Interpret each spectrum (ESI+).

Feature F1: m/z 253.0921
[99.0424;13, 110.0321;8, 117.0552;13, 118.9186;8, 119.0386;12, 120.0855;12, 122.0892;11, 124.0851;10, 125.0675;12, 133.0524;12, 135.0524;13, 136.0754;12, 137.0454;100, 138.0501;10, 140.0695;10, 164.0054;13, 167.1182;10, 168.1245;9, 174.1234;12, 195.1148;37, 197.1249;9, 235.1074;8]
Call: Tentatively Deoxyinosine, O=c1[nH]cnc2c1ncn2C1CC(O)C(CO)O1 or a related isomer (C10H12N4O4, [M+H]+). (p = 0.56). Observed at 1.1 min.
Peak assignments: 137.0454 = C5H5N4O+ | 136.0754 = C8H10NO+ | 133.0524 = C8H7NO+• | 117.0552 = C5H9O3+
Candidates for C10H12N4O4 [M+H]+, with the chance of each: Deoxyinosine, O=c1[nH]cnc2c1ncn2C1CC(O)C(CO)O1, p=0.35 | O=c1[nH]cnc2c1ncn2C1OC(CO)CC1O, p=0.06 | O=c1[nH]cnc2c1ncn2C1COC(CO)C1O, p=0.04 | not listed, p=0.55

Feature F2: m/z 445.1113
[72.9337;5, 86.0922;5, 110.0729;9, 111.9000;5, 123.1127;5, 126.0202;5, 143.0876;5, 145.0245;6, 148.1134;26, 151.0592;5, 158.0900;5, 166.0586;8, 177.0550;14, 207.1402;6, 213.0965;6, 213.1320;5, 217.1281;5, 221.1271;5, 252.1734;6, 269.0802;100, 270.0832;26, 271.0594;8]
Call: Ion formula probably C22H21O10+. (p = 0.58). Observed at 4.3 min.
Peak assignments: 271.0594 = C15H11O5+ | 269.0802 = C16H13O4+ | 177.0550 = C10H9O3+ | 151.0592 = C5H11O5+
Candidates for C22H20O10 [M+H]+, with the chance of each: Formononetin 7-O-glucuronide, COc1ccc(-c2coc3cc(OC4OC(C(=O)O)C(O)C(O)C4O)ccc3c2=O)cc1, p=0.07 | COc1ccc2c(=O)c(-c3ccc(OC4OC(C(=O)O)C(O)C(O)C4O)cc3)coc2c1 (in silico), p=0.04 | COc1ccc2c(=O)c(-c3ccccc3)coc2c1OC1OC(C(=O)O)C(O)C(O)C1O, p=0.03 | COc1cc(OC2OC(C(=O)O)C(O)C(O)C2O)c2occ(-c3ccccc3)c(=O)c2c1, p=0.03 | not listed, p=0.83

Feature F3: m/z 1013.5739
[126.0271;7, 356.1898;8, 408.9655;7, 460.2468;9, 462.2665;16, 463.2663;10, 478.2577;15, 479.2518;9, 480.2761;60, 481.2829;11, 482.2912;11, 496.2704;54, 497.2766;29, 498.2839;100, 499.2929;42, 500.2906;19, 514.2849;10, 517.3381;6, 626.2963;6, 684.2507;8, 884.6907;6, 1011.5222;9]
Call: Ion formula probably C52H89N2O13S2+. Another ion of the same compound would help confirm this. (p = 0.78). Observed at 4.5 min.
Peak assignments: 684.2507 = C32H46NO11S2+ | 460.2468 = C29H34NO4+

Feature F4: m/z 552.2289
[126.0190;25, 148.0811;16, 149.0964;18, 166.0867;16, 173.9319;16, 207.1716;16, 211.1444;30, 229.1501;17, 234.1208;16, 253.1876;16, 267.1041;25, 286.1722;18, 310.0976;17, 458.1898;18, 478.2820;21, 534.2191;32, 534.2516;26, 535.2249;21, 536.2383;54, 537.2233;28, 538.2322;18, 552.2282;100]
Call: Ion formula probably C24H34N5O10+. This spectrum alone may not be enough to confirm it. Observed at 4.6 min.

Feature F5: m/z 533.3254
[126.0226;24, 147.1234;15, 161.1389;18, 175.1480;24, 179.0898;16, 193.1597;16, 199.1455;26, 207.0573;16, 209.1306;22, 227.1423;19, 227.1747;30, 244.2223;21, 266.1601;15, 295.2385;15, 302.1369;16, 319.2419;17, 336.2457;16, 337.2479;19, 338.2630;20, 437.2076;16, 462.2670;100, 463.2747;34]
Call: [M+NH4]+ of C26H45NO7S; probably Taurocholic acid, CC(CCC(=O)NCCS(=O)(=O)O)C1CCC2C3C(O)CC4CC(O)CCC4(C)C3CC(O)C12C or a near isomer. Class: Steroids and steroid derivatives. (p = 0.75). Observed at 4.9 min.
Peak assignments: 462.2670 = C26H40NO4S+ | 337.2479 = C19H33N2O3+ | 302.1369 = C14H22O7+• | 295.2385 = C17H31N2O2+ | 266.1601 = C11H24NO6+ | 227.1747 = C12H23N2O2+ | 227.1423 = C16H19O+ | 209.1306 = C8H21N2O2S+ | 193.1597 = C13H21O+ | 179.0898 = C11H15S+ | 175.1480 = C13H19+ | 126.0226 = C2H8NO3S+
Candidates for C26H45NO7S [M+NH4]+, with the chance of each: CC(CCC(=O)NCCS(=O)(=O)O)C1CCC2C3(O)CCC4CC(O)CCC4(C)C3CC(O)C12C, p=0.21 | Taurocholic acid, CC(CCC(=O)NCCS(=O)(=O)O)C1CCC2C3C(O)CC4CC(O)CCC4(C)C3CC(O)C12C, p=0.09 | CC(CCC(=O)NCCS(=O)(=O)O)C1CCC2C3CC(O)C4CC(O)CCC4(C)C3CC(O)C12C, p=0.07 | not listed, p=0.63

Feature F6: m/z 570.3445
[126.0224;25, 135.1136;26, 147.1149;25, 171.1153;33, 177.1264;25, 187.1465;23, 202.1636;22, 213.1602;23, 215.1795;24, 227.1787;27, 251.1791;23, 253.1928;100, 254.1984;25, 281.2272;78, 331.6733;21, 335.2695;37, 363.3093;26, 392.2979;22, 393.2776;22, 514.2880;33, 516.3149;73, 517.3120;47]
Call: Ion formula probably C30H52NO7S+. Another ion of the same compound would help confirm this. Observed at 5.4 min.

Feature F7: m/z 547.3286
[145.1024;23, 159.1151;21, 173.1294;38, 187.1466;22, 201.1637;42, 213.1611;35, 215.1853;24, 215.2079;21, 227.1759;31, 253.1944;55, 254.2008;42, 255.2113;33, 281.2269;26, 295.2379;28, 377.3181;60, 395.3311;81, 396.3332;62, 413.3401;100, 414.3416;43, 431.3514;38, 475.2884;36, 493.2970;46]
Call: Ion C28H51O8S+, likely [M+H]+ of C28H50O8S; structure open. Some main peaks are unassigned, so the spectrum may be mixed. Observed at 5.6 min.

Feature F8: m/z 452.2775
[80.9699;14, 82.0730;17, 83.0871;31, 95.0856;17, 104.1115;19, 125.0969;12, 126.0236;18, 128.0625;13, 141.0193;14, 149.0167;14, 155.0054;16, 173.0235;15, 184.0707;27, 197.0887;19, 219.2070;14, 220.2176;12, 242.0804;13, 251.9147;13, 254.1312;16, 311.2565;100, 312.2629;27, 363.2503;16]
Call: Ion formula probably C21H43NO7P+. Observed at 6.3 min.

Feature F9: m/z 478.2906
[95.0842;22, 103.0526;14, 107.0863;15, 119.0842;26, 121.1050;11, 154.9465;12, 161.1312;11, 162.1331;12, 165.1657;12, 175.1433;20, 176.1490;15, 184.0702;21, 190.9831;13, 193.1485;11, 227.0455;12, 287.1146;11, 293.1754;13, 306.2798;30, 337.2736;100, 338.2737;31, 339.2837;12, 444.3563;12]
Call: Ion formula probably C23H45NO7P+. Observed at 6.4 min.

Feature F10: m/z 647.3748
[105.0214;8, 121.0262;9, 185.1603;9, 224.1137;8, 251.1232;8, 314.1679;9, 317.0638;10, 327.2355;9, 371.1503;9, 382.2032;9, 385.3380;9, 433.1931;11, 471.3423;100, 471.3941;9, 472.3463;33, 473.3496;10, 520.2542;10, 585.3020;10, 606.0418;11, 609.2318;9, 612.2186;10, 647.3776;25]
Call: Ion formula probably C34H56NaO10+. (p = 0.80). Observed at 6.7 min.
Peak assignments: 647.3776 = precursor | 471.3423 = C28H48NaO4+ | 121.0262 = C5H6NaO2+

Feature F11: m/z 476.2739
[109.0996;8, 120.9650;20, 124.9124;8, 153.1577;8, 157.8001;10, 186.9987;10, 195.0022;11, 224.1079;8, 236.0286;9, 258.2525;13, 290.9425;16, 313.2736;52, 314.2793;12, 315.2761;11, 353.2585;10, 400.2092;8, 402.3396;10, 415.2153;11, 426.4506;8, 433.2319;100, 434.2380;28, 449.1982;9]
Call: A weak lead: LPE 16:0, C21H44NO7P, [M+Na]+. (p = 0.52). Observed at 6.8 min.
Peak assignments: 433.2319 = C19H39NaO7P+ | 313.2736 = C19H37O3+ | 236.0286 = C5H12NNaO6P+ | 195.0022 = C3H9NaO6P+

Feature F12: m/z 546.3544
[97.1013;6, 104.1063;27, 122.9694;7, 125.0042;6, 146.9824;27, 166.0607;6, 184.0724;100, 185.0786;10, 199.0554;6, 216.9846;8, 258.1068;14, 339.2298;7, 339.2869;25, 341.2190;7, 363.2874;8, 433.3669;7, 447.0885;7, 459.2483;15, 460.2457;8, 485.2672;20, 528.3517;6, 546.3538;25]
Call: Probably LPC 20:3, C28H52NO7P, as [M+H]+. (p = 0.75). Observed at 6.9 min.
Peak assignments: 546.3538 = precursor | 460.2457 = C22H39NO7P+ | 459.2483 = C23H40O7P+ | 363.2874 = C23H39O3+ | 339.2298 = C16H36O5P+ | 184.0724 = C5H15NO4P+ | 104.1063 = C5H14NO+ | 97.1013 = C7H13+

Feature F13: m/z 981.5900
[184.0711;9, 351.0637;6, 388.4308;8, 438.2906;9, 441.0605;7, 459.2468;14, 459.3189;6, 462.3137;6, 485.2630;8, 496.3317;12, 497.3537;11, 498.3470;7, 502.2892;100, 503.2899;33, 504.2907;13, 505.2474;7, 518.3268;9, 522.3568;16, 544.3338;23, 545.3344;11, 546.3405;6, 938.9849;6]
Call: A weak lead: LPE 18:1, C23H46NO7P, [2M+Na]+. Another ion of the same compound would help confirm this. (p = 0.59). Observed at 6.9 min.

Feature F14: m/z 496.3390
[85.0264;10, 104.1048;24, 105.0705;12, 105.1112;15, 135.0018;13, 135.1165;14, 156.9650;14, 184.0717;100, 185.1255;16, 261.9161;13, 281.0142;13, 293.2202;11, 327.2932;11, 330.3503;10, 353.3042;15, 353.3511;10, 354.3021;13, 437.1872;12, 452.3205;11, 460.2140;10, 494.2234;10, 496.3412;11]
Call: Composition C24H51NO7P+; not identified further. Observed at 7.2 min.

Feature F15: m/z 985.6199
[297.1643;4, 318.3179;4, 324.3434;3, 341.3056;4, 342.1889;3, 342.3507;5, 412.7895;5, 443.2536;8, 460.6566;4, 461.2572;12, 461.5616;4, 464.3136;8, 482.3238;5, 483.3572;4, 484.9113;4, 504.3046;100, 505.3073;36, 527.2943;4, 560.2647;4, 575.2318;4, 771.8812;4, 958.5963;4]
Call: Ion formula probably C46H96N2NaO14P2+. (p = 0.78). Observed at 7.4 min.

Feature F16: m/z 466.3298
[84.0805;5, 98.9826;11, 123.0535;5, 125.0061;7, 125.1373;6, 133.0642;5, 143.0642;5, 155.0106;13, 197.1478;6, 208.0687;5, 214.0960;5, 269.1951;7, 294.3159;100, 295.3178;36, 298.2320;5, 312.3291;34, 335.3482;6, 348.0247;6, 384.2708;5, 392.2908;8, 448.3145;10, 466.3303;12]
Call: Composition C23H49NO6P+; not identified further. A better scan would help confirm this. (p = 0.95). Observed at 7.6 min.
Peak assignments: 466.3303 = precursor | 392.2908 = C20H43NO4P+ | 294.3159 = C20H40N+ | 155.0106 = C3H8O5P+ | 133.0642 = C9H9O+ | 84.0805 = C5H10N+

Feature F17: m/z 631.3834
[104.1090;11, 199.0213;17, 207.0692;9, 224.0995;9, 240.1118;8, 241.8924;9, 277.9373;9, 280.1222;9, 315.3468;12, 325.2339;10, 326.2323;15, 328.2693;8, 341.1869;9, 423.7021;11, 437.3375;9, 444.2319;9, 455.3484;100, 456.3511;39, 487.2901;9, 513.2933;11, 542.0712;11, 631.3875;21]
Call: Ion formula probably C34H56NaO9+. A better scan would help confirm this. (p = 0.75). Observed at 7.6 min.
Peak assignments: 631.3875 = precursor | 455.3484 = C28H48NaO3+ | 437.3375 = C28H46NaO2+ | 325.2339 = C17H34NaO4+ | 199.0213 = C6H8NaO6+

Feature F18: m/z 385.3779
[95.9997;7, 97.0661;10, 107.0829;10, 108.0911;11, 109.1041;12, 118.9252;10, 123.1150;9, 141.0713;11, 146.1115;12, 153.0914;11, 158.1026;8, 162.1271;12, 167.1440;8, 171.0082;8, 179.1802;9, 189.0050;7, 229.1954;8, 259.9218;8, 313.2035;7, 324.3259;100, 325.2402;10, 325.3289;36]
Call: Ion formula probably C23H49N2O2+. (p = 0.58). Observed at 7.7 min.
Peak assignments: 324.3259 = C21H42NO+ | 179.1802 = C13H23+ | 167.1440 = C11H19O+ | 162.1271 = C11H16N+ | 153.0914 = C9H13O2+
Candidates for C23H48N2O2 [M+H]+, with the chance of each: N,N-dimethyl-3-(octadecanoylamino)propan-1-amine oxide, CCCCCCCCCCCCCCCCCC(=O)NCCC[N+](C)(C)[O-], p=0.15 | not listed, p=0.85

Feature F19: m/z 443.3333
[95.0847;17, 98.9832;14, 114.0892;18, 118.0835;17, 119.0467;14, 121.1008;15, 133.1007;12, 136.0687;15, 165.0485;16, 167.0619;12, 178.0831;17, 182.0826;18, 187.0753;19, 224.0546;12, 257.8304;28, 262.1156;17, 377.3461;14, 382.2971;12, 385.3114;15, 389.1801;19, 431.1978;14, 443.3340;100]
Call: Fragments with one fitting formula: 133.1007 C10H13+, 121.1008 C9H13+, 95.0847 C7H11+. Observed at 7.8 min.

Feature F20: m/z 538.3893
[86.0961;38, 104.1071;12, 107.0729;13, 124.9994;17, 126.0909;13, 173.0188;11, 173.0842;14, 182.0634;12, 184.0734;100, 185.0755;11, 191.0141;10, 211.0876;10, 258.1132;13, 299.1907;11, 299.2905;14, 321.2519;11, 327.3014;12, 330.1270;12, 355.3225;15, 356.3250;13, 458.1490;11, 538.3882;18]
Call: Ion formula probably C27H57NO7P+. A better scan would help confirm this. (p = 0.69). Observed at 7.9 min.
Peak assignments: 538.3882 = precursor | 355.3225 = C22H43O3+ | 184.0734 = C5H15NO4P+ | 173.0842 = C11H11NO+• | 126.0909 = C7H12NO+ | 124.9994 = C2H6O4P+ | 107.0729 = C7H9N+• | 104.1071 = C5H14NO+ | 86.0961 = C5H12N+

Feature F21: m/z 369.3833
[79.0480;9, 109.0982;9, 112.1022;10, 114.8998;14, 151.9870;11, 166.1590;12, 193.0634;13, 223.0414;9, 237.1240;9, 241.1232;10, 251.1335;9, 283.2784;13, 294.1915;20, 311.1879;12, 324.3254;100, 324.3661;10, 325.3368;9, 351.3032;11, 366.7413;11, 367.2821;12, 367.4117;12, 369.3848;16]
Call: Ion formula probably C23H49N2O+. Observed at 7.9 min.

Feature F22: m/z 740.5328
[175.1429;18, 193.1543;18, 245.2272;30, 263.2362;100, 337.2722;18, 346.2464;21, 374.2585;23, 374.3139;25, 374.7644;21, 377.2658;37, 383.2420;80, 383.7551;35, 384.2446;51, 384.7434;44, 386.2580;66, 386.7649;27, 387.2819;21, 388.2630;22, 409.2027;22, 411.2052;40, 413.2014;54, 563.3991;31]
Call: No confident match or formula. Observed at 8.1 min.

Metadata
Organism: Mus musculus
Acquired on: maXis
Study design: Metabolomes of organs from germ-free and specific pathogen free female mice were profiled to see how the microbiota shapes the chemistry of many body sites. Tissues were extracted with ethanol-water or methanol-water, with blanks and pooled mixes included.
Method: extraction ethanol-water (9:1); C18 positive ESI
Genotype: germ free
Health: healthy
Extract: ethanol-water (9:1)
Sex: female
Project: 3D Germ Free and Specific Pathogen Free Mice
